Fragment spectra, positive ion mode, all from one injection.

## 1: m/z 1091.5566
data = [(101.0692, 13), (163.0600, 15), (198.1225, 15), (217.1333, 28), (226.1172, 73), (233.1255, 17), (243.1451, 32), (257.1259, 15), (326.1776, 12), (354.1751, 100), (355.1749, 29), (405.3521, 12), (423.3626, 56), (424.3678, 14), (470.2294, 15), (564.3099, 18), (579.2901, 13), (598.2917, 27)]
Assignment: Best ion formula, uncertain: C53H87O23+. A better scan would help confirm this. Much of the strong signal is not assigned to this ion. Retention 5.6 min.

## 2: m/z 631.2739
data = [(140.0693, 31, "C7H10NO2+"), (204.0652, 39, "C11H10NO3+"), (206.0780, 22), (269.0786, 17), (269.1243, 20, "C11H17N4O4+"), (283.1067, 18, "C16H15N2O3+"), (287.1400, 34), (313.1177, 64, "C17H17N2O4+"), (331.1616, 15), (399.1550, 17), (400.1627, 32, "C24H22N3O3+"), (418.1757, 18), (458.1686, 86, "C26H24N3O5+"), (459.1763, 100), (460.1770, 45), (490.1920, 19, "C27H28N3O6+"), (599.2477, 61, "C33H35N4O7+ (loss of CH4O)"), (600.2481, 28)]
Assignment: Tentatively C=CC1=C(C)C(=Cc2[nH]c(C3c4[nH]c(CC5NC(=O)C(C)=C5CCO)c(C)c4C(=O)C3C(=O)OC)c(CCC(=O)O)c2C)NC1=O (C34H38N4O8, [M+H]+). Confidence 0.65. Retention 6.2 min.
Possible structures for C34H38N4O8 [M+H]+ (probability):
  C=CC1=C(C)C(=Cc2[nH]c(C3c4[nH]c(CC5NC(=O)C(C)=C5CCO)c(C)c4C(=O)C3C(=O)OC)c(CCC(=O)O)c2C)NC1=O, p=65%
  C=CC1=C(C)C(c2[nH]c(C3c4[nH]c(Cc5[nH]c(C=O)c(C)c5CCO)c(C)c4C(=O)C3C(=O)OC)c(CCC(=O)O)c2C)NC1=O, p=4%
  none of these, p=31%

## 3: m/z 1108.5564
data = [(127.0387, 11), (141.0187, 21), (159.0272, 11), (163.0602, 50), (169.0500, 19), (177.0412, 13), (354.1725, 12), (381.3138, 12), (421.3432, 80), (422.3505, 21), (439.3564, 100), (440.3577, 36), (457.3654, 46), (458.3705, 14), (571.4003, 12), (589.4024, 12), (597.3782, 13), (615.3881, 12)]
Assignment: [M+H]+ of C53H86O24; a weak lead is Soyasaponin A2, CC1(C)CC2C3=CCC4C5(C)CCC(OC6OC(C(=O)O)C(O)C(O)C6OC6OC(CO)C(O)C(O)C6O)C(C)(CO)C5CCC4(C)C3(C)CCC2(C)C(OC2OCC(O)C(OC3OC(CO)C(O)C(O)C3O)C2O)C1O or something close to it. The selected precursor is its M+1 isotope peak. Confidence 0.52. Retention 6.4 min.

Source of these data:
Study organism: Mus musculus
Mass spectrometer: maXis
Preparation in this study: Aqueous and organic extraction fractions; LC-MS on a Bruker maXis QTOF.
Material: chow diet
Extract: aqueous
Dataset: Mouse dataset
